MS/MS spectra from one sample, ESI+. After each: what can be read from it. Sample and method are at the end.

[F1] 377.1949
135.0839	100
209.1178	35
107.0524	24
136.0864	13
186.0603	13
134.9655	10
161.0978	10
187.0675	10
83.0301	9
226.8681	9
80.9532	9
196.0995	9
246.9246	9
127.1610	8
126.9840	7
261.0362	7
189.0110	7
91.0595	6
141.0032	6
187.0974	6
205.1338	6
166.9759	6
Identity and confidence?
Ion formula C21H29O6+; adduct and structure open. Some main peaks are unassigned, so the spectrum may be mixed. Elutes at 280 s.

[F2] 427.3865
324.3256	100	C21H42NO+ (C4H9NO2 lost)
325.3288	24
326.3363	10
267.2734	6
149.0601	5	C9H9O2+
308.1407	5
324.4015	5
165.0960	5
181.1022	5
221.1650	4	C13H21N2O+
193.1049	4
346.1935	4
51.9436	4
199.0950	4
142.9525	3
322.7560	3
133.1038	3
111.1194	3
368.1355	3
204.9062	3
409.1490	3
97.0696	3
Identity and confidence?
Ion C25H51N2O3+, likely [M+H]+ of C25H50N2O3; structure open. A better scan would help confirm this. Elutes at 448 s.
Ranked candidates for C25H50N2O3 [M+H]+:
- carboxymethyl-dimethyl-[3-(octadecanoylamino)propyl]azanium, CCCCCCCCCCCCCCCCCC(=O)NCCC[N+](C)(C)CC(=O)[O-] (31%)
- CC(C)CCCCCCCCCCCCCCC(=O)NCCC[N+](C)(C)CC(=O)[O-] (6%)
- other (63%)

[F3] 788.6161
184.0757	100	C12H10NO+
788.6073	21	C44H87NO8P+ (precursor)
605.5559	13	C42H71NO+•
185.0778	7
606.5532	7
483.2343	6
356.0498	6
135.1229	6
604.3657	6
86.1028	6
153.0645	5
529.2586	5
726.5035	5
97.1050	5
607.6149	5
102.0091	5
224.0214	5
483.7239	5
318.0776	5
323.1067	5
465.8362	5
147.1204	5
What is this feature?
Ion C44H87NO8P+, likely [M+H]+ of C44H86NO8P; structure open. Likely class: Glycerophospholipids. Elutes at 481 s.

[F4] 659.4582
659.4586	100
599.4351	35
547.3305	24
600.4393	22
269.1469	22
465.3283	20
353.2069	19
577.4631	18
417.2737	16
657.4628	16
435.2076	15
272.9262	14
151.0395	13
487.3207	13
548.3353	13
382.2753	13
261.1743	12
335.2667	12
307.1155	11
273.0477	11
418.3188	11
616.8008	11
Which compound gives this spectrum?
Ion formula probably C36H64N2NaO7+. This spectrum alone may not be enough to confirm it. Elutes at 592 s.

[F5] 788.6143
184.0762	100	C12H10NO+
788.6138	15	C44H87NO8P+ (precursor)
605.5468	14
125.0030	6
786.5606	5
86.1013	5
606.5505	5
785.5762	4
106.0577	4
338.1085	4
124.0979	4
730.5052	3
183.9921	3
228.1217	3
87.1219	3
179.0724	3
242.1505	3
144.8483	3
787.0410	3
470.9509	3
244.1653	3
507.4184	3
Which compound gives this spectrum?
Ion C44H87NO8P+, likely [M+H]+ of C44H86NO8P; structure open. Likely class: Glycerophospholipids. Elutes at 608 s.

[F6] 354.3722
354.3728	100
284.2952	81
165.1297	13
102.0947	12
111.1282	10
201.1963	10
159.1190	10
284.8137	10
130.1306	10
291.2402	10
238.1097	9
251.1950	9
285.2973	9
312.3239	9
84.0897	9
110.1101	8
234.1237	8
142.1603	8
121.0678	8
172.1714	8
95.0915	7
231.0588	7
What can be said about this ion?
Ion C23H48NO+, likely [M+H]+ of C23H47NO; structure open. Elutes at 622 s.

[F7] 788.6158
184.0749	100	C12H10NO+
605.5484	48	C39H73O4+ (C5H14NO4P lost)
606.5543	21
788.6142	16	C44H87NO8P+ (precursor)
607.5484	13
226.9499	10
124.0924	8
339.2848	8
362.9241	7
146.9869	6
160.9040	6
728.5089	6
318.0068	6
513.2342	6
727.5434	6
244.9396	6
227.9569	6
515.8134	6
601.5222	6
336.9184	5
379.0809	5
414.7741	5
Which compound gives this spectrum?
Ion C44H87NO8P+, likely [M+H]+ of C44H86NO8P; structure open. Likely class: Glycerophospholipids. Elutes at 792 s.

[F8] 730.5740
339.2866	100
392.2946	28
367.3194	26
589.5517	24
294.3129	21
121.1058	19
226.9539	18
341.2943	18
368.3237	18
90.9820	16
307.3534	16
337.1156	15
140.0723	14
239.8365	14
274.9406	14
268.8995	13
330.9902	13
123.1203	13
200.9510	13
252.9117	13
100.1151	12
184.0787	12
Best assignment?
Ion formula C41H81NO7P+; adduct and structure open. Elutes at 795 s.

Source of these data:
Sample origin: Mus musculus
MS platform: maXis
This injection: blank or medium control
Run details: material: duodenum tissue; method: C18 reverse phase, ESI positive, maXis impact HD; extract: methanol-water (7:3)
Title: GF vs. SPF Mouse Duodenum
Tags: duodenum, bile acid, mice
